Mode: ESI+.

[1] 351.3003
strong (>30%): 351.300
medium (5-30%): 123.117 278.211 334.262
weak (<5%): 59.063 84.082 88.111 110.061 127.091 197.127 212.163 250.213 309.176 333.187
Tentative composition C21H39N2O2+. A better scan would help confirm this. Estimated probability 0.72. Retention time: 46 s.

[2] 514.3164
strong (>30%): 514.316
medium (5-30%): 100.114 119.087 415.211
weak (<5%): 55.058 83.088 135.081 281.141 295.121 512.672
By mass alone: 135.081 C9H11O+, 119.087 C9H11+. Retention time: 34 s.

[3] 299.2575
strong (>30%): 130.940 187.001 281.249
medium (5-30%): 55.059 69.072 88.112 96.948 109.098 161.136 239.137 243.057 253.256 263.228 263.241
The ion is C18H35O3+. A better scan would help confirm this. Retention time: 56 s.

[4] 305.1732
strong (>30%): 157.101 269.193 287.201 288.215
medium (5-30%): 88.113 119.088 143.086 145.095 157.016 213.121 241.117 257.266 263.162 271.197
Tentative composition C18H25O4+. A better scan would help confirm this. Retention time: 56 s.

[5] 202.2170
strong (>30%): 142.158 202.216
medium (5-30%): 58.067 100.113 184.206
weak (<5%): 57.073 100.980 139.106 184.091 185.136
Tentative composition C12H28NO+. This spectrum alone may not be enough to confirm it. Estimated probability 0.60. Retention time: 28 s.

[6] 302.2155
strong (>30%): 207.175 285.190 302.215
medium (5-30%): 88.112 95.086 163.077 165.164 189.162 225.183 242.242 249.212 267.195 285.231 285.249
Losses from the precursor: NH3 to 285.190. Tentative composition C16H32NO2S+. A better scan would help confirm this. Retention time: 46 s.

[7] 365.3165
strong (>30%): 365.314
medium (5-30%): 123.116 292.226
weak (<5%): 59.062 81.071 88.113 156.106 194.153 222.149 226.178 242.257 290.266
Ranked ion formulas (unconfirmed): C22H41N2O2+ (score 0.43, explains 39%). Retention time: 52 s.

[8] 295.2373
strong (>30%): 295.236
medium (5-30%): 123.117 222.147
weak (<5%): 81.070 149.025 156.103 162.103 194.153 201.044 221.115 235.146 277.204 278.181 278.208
Tentative composition C17H31N2O2+. A better scan would help confirm this. Retention time: 28 s.

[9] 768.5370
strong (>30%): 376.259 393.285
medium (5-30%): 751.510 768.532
Losses from the precursor: NH3 to 751.510. Tentative composition C42H70N7O6+. This ion alone may not settle the call. Estimated probability 0.67. Retention time: 43 s.

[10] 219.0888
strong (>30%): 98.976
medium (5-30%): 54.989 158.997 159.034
Reads as metal adduct ion. Estimated probability 0.71. Retention time: 51 s.

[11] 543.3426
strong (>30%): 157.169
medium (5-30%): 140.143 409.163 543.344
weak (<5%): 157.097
By mass alone: 157.169 C9H21N2+, 140.143 C9H18N+. Retention time: 30 s.

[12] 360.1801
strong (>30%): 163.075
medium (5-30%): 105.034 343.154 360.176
Losses from the precursor: NH3 to 343.154. Main product ions: 163.075 C10H11O2+, 105.034 C7H5O+. Tentatively Di(propylene glycol) dibenzoate, CC(COCC(C)OC(=O)c1ccccc1)OC(=O)c1ccccc1 or a related isomer (C20H22O5, [M+NH4]+). Estimated probability 0.58. Retention time: 59 s.
Possible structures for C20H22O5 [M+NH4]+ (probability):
Di(propylene glycol) dibenzoate, CC(COCC(C)OC(=O)c1ccccc1)OC(=O)c1ccccc1 0.40
3-(3-benzoyloxypropoxy)propyl benzoate, O=C(OCCCOCCCOC(=O)c1ccccc1)c1ccccc1 0.08
2-(2-benzoyloxypropoxy)propyl benzoate, CC(COC(=O)c1ccccc1)OCC(C)OC(=O)c1ccccc1 0.04
2-(1-benzoyloxypropan-2-yloxy)propyl benzoate, CC(COC(=O)c1ccccc1)OC(C)COC(=O)c1ccccc1 0.03
not listed 0.45

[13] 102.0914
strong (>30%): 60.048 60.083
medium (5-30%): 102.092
Tentative composition C5H12NO+. Retention time: 54 s.

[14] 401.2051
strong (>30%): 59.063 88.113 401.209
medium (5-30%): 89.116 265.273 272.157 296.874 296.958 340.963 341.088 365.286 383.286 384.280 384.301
By mass alone: 88.113 C5H14N+. Retention time: 55 s.

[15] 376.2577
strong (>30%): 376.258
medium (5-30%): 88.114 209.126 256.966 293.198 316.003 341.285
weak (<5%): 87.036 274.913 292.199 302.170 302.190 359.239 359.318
Tentative composition C21H34N3O3+. This spectrum alone may not be enough to confirm it. Retention time: 60 s.

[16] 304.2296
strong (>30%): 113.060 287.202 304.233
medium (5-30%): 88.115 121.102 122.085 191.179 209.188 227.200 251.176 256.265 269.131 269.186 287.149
Peaks explained: 256.265 C16H34NO+, 227.200 C14H27O2+, 191.179 C14H23+, 113.060 C6H9O2+. Tentative composition C16H34NO2S+. Retention time: 54 s.

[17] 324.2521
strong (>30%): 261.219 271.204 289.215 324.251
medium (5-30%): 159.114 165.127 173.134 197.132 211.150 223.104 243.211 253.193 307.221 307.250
Losses from the precursor: H2O + NH3 to 289.215. The ion is C19H34NO3+. A better scan would help confirm this. Retention time: 51 s.

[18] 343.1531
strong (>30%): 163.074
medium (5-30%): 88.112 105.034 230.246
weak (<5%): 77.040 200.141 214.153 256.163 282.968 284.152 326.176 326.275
Fragments: 163.074 C10H11O2+, 105.034 C7H5O+. [M+H]+ of C20H22O5; best candidate, uncertain: Di(propylene glycol) dibenzoate, CC(COCC(C)OC(=O)c1ccccc1)OC(=O)c1ccccc1. Class: Benzene and substituted derivatives. Estimated probability 0.53. Retention time: 55 s.
Possible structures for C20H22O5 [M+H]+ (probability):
Di(propylene glycol) dibenzoate, CC(COCC(C)OC(=O)c1ccccc1)OC(=O)c1ccccc1 0.53
3-(3-benzoyloxypropoxy)propyl benzoate, O=C(OCCCOCCCOC(=O)c1ccccc1)c1ccccc1 0.08
2-(2-benzoyloxypropoxy)propyl benzoate, CC(COC(=O)c1ccccc1)OCC(C)OC(=O)c1ccccc1 0.08
not listed 0.31

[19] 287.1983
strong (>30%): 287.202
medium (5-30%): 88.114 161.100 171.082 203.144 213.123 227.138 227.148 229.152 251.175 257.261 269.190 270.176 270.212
Tentative composition C19H27O2+. A better scan would help confirm this. Retention time: 51 s.

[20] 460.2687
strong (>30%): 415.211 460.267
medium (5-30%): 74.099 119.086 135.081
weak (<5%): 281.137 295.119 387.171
Losses from the precursor: C2H7N to 415.211. Assigned ions: 415.211 C24H31O6+, 135.081 C9H11O+, 119.086 C9H11+. Tentative composition C26H38NO6+. Estimated probability 0.59. Retention time: 32 s.

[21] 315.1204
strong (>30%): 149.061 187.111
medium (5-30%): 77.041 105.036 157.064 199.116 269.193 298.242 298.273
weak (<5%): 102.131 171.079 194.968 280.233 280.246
Ion C18H19O5+, likely [M+H]+ of C18H18O5; structure open. A better scan would help confirm this. Estimated probability 0.74. Retention time: 38 s.
Possible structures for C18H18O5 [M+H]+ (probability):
Diethylene glycol dibenzoate, O=C(OCCOCCOC(=O)c1ccccc1)c1ccccc1 0.34
not listed 0.66

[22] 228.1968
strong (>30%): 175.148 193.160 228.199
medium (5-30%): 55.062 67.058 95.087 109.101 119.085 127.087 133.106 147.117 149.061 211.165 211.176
Losses from the precursor: H2O + NH3 to 193.160. By mass alone: 109.101 C8H13+. Retention time: 31 s.

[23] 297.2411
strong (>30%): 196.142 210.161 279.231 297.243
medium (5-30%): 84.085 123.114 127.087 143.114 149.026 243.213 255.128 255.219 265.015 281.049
Losses from the precursor: H2O to 279.231. A weak lead: FA 18:2;O, C18H32O3, [M+H]+. Retention time: 49 s.

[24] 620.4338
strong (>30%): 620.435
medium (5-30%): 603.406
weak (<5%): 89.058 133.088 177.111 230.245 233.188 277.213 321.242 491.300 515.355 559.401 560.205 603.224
Tentative composition C32H62NO10+. A better scan would help confirm this. Retention time: 61 s.

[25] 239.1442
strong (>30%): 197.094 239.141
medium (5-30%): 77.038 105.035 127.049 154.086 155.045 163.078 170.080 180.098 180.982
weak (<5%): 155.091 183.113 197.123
By mass alone: 77.038 C6H5+. Retention time: 54 s.

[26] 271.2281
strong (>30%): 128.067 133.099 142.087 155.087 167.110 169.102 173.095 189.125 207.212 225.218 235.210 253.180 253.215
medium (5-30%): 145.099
Losses from the precursor: CH2O2 + H2O to 207.212. Retention time: 46 s.

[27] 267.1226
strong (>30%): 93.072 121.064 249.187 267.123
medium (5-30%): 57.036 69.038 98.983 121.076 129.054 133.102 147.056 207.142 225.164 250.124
Losses from the precursor: C6H10O4 to 121.064. Tentative composition C14H19O5+. A better scan would help confirm this. Retention time: 31 s.

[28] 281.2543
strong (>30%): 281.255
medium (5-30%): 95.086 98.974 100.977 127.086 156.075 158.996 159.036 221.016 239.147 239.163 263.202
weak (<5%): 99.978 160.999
Not annotated. Retention time: 54 s.

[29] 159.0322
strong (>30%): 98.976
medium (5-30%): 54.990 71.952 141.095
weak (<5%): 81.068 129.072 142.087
Reads as inorganic or metal-containing ion. Estimated probability 0.80. Retention time: 59 s.

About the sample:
Source: Mus musculus
Genotype: db/m
Material: sciatic nerve
Enos background: +/+
Health: control
Project: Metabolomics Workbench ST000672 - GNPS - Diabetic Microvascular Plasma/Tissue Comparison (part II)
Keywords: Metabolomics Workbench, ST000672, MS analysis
